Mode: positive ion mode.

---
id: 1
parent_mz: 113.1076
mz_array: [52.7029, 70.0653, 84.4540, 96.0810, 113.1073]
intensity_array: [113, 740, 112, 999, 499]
label: [null, "C4H8N+", null, "C6H10N+", "precursor"]
Call: Composition C6H13N2+; not identified further. (p = 1.00). It comes off at 896 s. Collision energy 30.
Candidates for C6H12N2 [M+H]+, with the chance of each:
  2,4,5-trimethyl-2,3-dihydro-1H-imidazole, CC1=C(C)NC(C)N1: 9%
  5,6-dimethyl-1,2,3,6-tetrahydropyrazine, CC1=NCCNC1C: 9%
  1,2,3,6,7,8-hexahydro-1,4-diazocine, C1=NCCNCCC1: 7%
  1-[(2R)-pyrrolidin-2-yl]ethanimine, CC(=N)C1CCCN1: 3%
  something else: 72%

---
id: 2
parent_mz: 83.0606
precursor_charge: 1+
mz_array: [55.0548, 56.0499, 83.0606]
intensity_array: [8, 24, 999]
label: [null, "C3H6N+", "precursor"]
Call: Likely formula C4H6N2 ([M+H]+, ion C4H7N2+). This scan alone may not settle the call. (p = 0.86). It comes off at 890 s. Collision energy 30.
Candidates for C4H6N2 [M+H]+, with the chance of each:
  Fomepizole, Cc1cn[nH]c1: 31%
  4-methylimidazole, Cc1cnc[nH]1: 5%
  N-methylpyrazole, Cn1cccn1: 3%
  5-methyl-1H-pyrazole, Cc1ccn[nH]1: 3%
  1-Methylimidazole, Cn1ccnc1: 3%
  something else: 55%

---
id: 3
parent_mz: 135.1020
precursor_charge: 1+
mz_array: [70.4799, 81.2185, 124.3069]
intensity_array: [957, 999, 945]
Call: Composition C6H15O3+; not identified further. This scan alone may not settle the call. Much of the strong signal is not assigned to this ion. It comes off at 890 s. Collision energy 30.

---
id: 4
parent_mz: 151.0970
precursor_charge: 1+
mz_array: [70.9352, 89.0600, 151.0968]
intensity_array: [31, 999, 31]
label: [null, "C4H9O2+", "precursor"]
Call: Likely formula C6H14O4 ([M+H]+, ion C6H15O4+). This scan alone may not settle the call. (p = 0.77). It comes off at 896 s. Collision energy 30.
Candidates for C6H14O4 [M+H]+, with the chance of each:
  Triethylene glycol, OCCOCCOCCO: 19%
  something else: 81%

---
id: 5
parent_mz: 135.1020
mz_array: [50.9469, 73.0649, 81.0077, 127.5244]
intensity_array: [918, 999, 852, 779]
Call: Likely formula C6H14O3 ([M+H]+, ion C6H15O3+). Much of the strong signal is not assigned to this ion. It comes off at 894 s. Collision energy 30.

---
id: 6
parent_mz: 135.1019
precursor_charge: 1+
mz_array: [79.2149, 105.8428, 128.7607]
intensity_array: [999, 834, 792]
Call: Ion formula probably C6H15O3+. This scan alone may not settle the call. Much of the strong signal is not assigned to this ion. It comes off at 900 s. Collision energy 30.

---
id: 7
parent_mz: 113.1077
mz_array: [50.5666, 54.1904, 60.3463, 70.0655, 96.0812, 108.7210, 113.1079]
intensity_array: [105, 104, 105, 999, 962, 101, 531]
label: [null, null, null, "C4H8N+", "C6H10N+", null, "precursor"]
Call: Composition C6H13N2+; not identified further. (p = 1.00). It comes off at 888 s. Collision energy 30.
Candidates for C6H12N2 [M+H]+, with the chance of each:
  2,4,5-trimethyl-2,3-dihydro-1H-imidazole, CC1=C(C)NC(C)N1: 9%
  5,6-dimethyl-1,2,3,6-tetrahydropyrazine, CC1=NCCNC1C: 9%
  1,2,3,6,7,8-hexahydro-1,4-diazocine, C1=NCCNCCC1: 7%
  1-[(2R)-pyrrolidin-2-yl]ethanimine, CC(=N)C1CCCN1: 3%
  something else: 72%

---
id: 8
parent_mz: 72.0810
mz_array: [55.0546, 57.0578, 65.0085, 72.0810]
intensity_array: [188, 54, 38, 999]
label: ["C4H7+", null, null, "precursor"]
Call: Composition C4H10N+; not identified further. (p = 1.00). It comes off at 900 s. Collision energy 30.

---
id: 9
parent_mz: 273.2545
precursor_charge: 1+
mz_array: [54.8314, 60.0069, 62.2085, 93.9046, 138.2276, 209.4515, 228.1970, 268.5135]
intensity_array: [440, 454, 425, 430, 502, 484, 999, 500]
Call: Ion formula probably C15H33N2O2+. This scan alone may not settle the call. Much of the strong signal is not assigned to this ion. It comes off at 890 s. Collision energy 30.

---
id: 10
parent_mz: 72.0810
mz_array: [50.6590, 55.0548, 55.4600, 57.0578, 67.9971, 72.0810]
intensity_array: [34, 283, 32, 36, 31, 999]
label: [null, "C4H7+", null, null, null, "precursor"]
Call: Composition C4H10N+; not identified further. (p = 1.00). It comes off at 892 s. Collision energy 30.

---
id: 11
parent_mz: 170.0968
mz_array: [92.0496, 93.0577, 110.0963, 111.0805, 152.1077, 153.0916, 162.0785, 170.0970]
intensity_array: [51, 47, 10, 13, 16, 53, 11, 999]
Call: Composition C12H12N+; not identified further. It comes off at 899 s. Collision energy 30.

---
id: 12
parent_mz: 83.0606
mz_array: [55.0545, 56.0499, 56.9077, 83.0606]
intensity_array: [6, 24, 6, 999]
label: [null, "C3H6N+", null, "precursor"]
Call: Likely formula C4H6N2 ([M+H]+, ion C4H7N2+). (p = 0.77). It comes off at 899 s. Collision energy 30.
Candidates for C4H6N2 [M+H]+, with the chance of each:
  Fomepizole, Cc1cn[nH]c1: 33%
  2-Methylimidazole, Cc1ncc[nH]1: 5%
  1-Methylimidazole, Cn1ccnc1: 5%
  something else: 57%

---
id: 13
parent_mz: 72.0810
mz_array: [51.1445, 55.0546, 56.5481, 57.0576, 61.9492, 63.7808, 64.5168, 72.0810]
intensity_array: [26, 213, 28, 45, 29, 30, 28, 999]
label: [null, "C4H7+", null, null, null, null, null, "precursor"]
Call: Composition C4H10N+; not identified further. (p = 1.00). It comes off at 896 s. Collision energy 30.

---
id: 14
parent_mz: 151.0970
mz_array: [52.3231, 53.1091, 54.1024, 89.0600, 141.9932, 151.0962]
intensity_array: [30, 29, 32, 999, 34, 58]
label: [null, null, null, "C4H9O2+", null, "precursor"]
Call: Composition C6H15O4+; not identified further. This scan alone may not settle the call. (p = 0.98). It comes off at 893 s. Collision energy 30.
Candidates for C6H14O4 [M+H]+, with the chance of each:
  Triethylene glycol, OCCOCCOCCO: 19%
  something else: 81%

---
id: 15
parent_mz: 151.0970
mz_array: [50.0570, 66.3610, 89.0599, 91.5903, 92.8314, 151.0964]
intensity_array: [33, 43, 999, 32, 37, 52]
label: [null, null, "C4H9O2+", null, null, "precursor"]
Call: Likely formula C6H14O4 ([M+H]+, ion C6H15O4+). This scan alone may not settle the call. (p = 0.70). It comes off at 889 s. Collision energy 30.
Candidates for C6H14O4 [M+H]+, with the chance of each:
  Triethylene glycol, OCCOCCOCCO: 37%
  something else: 63%

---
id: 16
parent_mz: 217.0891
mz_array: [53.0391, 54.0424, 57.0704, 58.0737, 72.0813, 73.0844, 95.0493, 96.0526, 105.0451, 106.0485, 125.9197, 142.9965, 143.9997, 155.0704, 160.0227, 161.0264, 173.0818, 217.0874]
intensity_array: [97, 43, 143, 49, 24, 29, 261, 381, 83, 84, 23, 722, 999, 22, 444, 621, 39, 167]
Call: Reads as magnesium adduct ion (MgC4H16N3O4Na+). (p = 0.55). It comes off at 899 s. Collision energy 30.

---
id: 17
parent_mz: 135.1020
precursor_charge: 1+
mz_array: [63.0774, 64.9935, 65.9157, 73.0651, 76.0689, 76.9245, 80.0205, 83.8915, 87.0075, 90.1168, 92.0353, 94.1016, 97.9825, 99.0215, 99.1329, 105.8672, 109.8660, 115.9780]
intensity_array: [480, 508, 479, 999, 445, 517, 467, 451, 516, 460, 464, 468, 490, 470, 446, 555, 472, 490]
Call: Ion formula probably C6H15O3+. Much of the strong signal is not assigned to this ion. It comes off at 897 s. Collision energy 30.

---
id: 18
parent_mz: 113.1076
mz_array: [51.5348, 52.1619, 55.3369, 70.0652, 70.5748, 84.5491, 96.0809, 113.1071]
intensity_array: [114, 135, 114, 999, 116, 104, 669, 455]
label: [null, null, null, "C4H8N+", null, null, "C6H10N+", "precursor"]
Call: Likely formula C6H12N2 ([M+H]+, ion C6H13N2+). (p = 0.95). It comes off at 892 s. Collision energy 30.

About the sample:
Instrument: Thermo Q Exactive Plus Orbitrap
Method: HILIC, positive mode
Run type: pooled QC
This injection: material: Jejunum
Dataset: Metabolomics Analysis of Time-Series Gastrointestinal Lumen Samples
